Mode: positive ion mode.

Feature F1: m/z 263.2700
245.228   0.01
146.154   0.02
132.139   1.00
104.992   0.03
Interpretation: Tentative composition C14H35N2O2+. Retention time: 28.9 min.
Annotated peaks: 132.139: C7H18NO+

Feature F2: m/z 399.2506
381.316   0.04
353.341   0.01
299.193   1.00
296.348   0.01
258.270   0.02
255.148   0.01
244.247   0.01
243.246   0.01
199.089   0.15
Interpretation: Tentative composition C18H40O7P+. This scan alone may not settle the call. Much of the strong signal is not assigned to this ion. Retention time: 29.0 min.

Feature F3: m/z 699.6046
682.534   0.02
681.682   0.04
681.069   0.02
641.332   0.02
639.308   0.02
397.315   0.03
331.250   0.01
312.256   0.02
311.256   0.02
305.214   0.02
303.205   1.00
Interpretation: Ion formula C47H80NaO2+; adduct and structure open. This scan alone may not settle the call. Retention time: 29.2 min.

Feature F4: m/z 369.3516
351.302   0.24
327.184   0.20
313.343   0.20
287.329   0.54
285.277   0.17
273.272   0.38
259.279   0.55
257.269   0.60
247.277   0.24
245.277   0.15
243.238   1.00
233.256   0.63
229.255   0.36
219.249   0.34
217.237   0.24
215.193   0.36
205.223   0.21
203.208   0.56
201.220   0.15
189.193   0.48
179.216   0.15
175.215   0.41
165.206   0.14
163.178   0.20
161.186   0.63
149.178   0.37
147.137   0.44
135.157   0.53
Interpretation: Ion formula C27H45+; adduct and structure open. This scan alone may not settle the call. Much of the strong signal is not assigned to this ion. Retention time: 29.1 min.

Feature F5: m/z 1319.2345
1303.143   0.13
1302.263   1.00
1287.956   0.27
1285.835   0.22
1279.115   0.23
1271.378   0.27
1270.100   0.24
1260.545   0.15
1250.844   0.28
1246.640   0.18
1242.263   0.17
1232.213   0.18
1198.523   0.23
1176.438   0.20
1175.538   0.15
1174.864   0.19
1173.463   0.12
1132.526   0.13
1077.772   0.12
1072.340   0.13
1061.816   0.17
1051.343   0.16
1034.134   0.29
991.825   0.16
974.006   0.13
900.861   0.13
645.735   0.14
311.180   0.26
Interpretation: Tentative composition C90H160NO4+. This ion alone may not settle the call. Much of the strong signal is not assigned to this ion. Retention time: 29.3 min.

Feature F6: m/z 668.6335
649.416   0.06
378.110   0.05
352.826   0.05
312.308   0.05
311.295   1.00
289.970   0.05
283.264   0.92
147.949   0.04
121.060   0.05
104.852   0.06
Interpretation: Tentative composition C45H82NO2+. Retention time: 29.3 min.
Annotated peaks: 311.295: C20H39O2+ | 283.264: C18H35O2+
Ranked candidates for C45H78O2 [M+NH4]+: CCCCCC=CCC=CCCCCCCCC(=O)OC1CCC2(C)C(CCC3C2CCC2(C)C(C(C)CCCC(C)C)CCC32)C1, p=0.28 | CCCCCCC=CCCCCCCCC(=O)OC1CCC2(C)C(=CCC3C2CCC2(C)C(C(C)CCC(CC)C(C)C)CCC32)C1, p=0.11 | CCCCCCCCCCCCCCCCC(=O)OC1CCC2(C)C(=CCC3C2CCC2(C)C(C(C)C=CC(C)C(C)C)CCC32)C1, p=0.06 | something else, p=0.55

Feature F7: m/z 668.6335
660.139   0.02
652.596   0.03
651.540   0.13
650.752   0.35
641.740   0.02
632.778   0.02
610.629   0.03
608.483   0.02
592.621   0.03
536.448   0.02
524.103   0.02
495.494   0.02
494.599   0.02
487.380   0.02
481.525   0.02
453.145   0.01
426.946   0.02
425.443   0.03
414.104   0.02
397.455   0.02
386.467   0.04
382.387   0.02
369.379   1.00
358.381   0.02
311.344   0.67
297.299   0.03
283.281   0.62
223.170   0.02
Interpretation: Tentative composition C45H82NO2+. This scan alone may not settle the call. Much of the strong signal is not assigned to this ion. Retention time: 29.3 min.

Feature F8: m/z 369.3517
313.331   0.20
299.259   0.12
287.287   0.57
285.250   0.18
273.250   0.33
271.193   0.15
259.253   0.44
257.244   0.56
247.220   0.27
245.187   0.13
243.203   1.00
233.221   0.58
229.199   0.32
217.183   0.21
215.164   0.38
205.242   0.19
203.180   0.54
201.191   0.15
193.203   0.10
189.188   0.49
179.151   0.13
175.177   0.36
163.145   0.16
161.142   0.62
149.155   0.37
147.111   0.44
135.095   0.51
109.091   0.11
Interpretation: Ion formula C27H45+; adduct and structure open. This scan alone may not settle the call. Much of the strong signal is not assigned to this ion. Retention time: 29.0 min.

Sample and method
Sample origin: Homo sapiens
Mass spectrometer: LTQ Velos ETD
Sample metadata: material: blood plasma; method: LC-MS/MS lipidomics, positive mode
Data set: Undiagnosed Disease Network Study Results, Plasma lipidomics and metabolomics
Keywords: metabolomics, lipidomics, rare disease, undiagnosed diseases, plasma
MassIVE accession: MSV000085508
